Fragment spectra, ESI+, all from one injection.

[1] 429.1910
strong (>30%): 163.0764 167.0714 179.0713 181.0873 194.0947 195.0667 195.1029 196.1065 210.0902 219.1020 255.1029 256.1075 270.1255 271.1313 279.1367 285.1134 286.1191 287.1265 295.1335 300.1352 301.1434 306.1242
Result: Tentative composition C24H29O7+. A better scan would help confirm this. RT 637 s.

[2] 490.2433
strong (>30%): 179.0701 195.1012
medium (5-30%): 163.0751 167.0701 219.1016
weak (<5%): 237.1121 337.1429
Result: Likely formula C26H32O8 ([M+NH4]+, ion C26H36NO8+). A better scan would help confirm this. (p = 0.90). RT 639 s.
Fragment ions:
- 163.0751 C10H11O2+
- 167.0701 C9H11O3+
- 179.0701 C10H11O3+
- 195.1012 C11H15O3+
- 219.1016 C13H15O3+
- 237.1121 C13H17O4+

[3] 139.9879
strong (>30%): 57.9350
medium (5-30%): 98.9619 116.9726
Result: Likely inorganic or metal-containing ion. (p = 0.80). RT 638 s.

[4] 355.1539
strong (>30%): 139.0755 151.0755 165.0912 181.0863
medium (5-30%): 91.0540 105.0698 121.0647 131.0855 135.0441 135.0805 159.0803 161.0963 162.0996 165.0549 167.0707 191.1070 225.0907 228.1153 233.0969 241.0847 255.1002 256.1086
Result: [M+H-H2O]+ of C21H24O6; a weak lead is Kadsurin A, C=CCC1=CC2(OC)C(C)C(c3ccc4c(c3)OCO4)OC2(OC)CC1=O or something close to it. (p = 0.55). RT 635 s.
Chance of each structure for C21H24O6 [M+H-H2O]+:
- Kadsurin A, C=CCC1=CC2(OC)C(C)C(c3ccc4c(c3)OCO4)OC2(OC)CC1=O: 45%
- something else: 55%
Fragment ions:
- 91.0540 C7H7+
- 105.0698 C8H9+
- 121.0647 C8H9O+
- 131.0855 C10H11+
- 135.0441 C8H7O2+
- 135.0805 C9H11O+
- 139.0755 C8H11O2+
- 151.0755 C9H11O2+
- 159.0803 C11H11O+ (C10H12O4 lost)
- 161.0963 C11H13O+ (C10H10O4 lost)
- 165.0549 C9H9O3+ (C12H14O2 lost)
- 165.0912 C10H13O2+ (C11H10O3 lost)
- 167.0707 C9H11O3+ (C12H12O2 lost)
- 181.0863 C10H13O3+ (C11H10O2 lost)
- 191.1070 C12H15O2+ (C9H8O3 lost)
- 225.0907 C15H13O2+ (C6H10O3 lost)
- 228.1153 C15H16O2+•
- 233.0969 C17H13O+ (C4H10O4 lost)
- 241.0847 C15H13O3+ (C6H10O2 lost)
- 256.1086 C16H16O3+•

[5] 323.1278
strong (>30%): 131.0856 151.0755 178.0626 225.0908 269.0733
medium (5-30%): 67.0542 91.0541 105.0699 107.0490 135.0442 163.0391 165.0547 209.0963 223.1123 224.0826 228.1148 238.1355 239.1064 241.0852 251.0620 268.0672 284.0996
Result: Tentative composition C20H19O4+. (p = 0.90). RT 635 s.
Fragment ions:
- 67.0542 C5H7+
- 91.0541 C7H7+
- 105.0699 C8H9+
- 107.0490 C7H7O+
- 131.0856 C10H11+ (C10H8O4 lost)
- 135.0442 C8H7O2+ (C12H12O2 lost)
- 151.0755 C9H11O2+ (C11H8O2 lost)
- 163.0391 C9H7O3+ (C11H12O lost)
- 165.0547 C9H9O3+ (C11H10O lost)
- 178.0626 C10H10O3+•
- 209.0963 C15H13O+ (C5H6O3 lost)
- 223.1123 C16H15O+ (C4H4O3 lost)
- 224.0826 C15H12O2+•
- 225.0908 C15H13O2+ (C5H6O2 lost)
- 228.1148 C15H16O2+•
- 238.1355 C17H18O+•
- 239.1064 C16H15O2+ (C4H4O2 lost)
- 241.0852 C15H13O3+ (C5H6O lost)

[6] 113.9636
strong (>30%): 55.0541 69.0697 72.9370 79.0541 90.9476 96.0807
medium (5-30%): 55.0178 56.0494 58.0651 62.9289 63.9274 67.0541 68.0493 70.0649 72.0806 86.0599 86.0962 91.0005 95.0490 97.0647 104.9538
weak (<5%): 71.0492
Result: Formula: undetermined. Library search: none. RT 638 s.

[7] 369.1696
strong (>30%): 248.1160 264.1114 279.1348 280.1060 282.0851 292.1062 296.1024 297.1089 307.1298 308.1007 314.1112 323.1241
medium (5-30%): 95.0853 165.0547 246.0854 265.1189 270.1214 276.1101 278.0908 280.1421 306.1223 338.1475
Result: Tentative composition C22H25O5+. A better scan would help confirm this. Some main peaks are unassigned, so the spectrum may be mixed. RT 637 s.

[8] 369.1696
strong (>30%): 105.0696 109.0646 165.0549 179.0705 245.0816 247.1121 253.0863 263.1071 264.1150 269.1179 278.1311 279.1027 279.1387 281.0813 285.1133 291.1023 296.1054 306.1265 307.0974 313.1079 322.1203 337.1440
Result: Likely formula C22H24O5 ([M+H]+, ion C22H25O5+). (p = 0.78). RT 637 s.
Fragment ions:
- 105.0696 C8H9+
- 109.0646 C7H9O+
- 165.0549 C9H9O3+
- 179.0705 C10H11O3+ (C12H14O2 lost)
- 245.0816 C14H13O4+ (C8H12O lost)
- 247.1121 C18H15O+ (C4H10O4 lost)
- 253.0863 C16H13O3+ (C6H12O2 lost)
- 263.1071 C18H15O2+ (C4H10O3 lost)
- 264.1150 C18H16O2+•
- 269.1179 C17H17O3+ (C5H8O2 lost)
- 281.0813 C17H13O4+ (C5H12O lost)
- 291.1023 C19H15O3+ (C3H10O2 lost)
- 322.1203 C20H18O4+•
- 337.1440 C21H21O4+ (CH4O lost)

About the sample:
Source: Piper
Acquired on: Orbitrap ID-X
Preparation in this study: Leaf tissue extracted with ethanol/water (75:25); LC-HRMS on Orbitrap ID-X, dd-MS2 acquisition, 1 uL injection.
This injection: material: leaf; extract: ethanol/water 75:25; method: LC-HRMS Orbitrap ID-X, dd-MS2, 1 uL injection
Project: Piper Plants LC-HRMS Screening
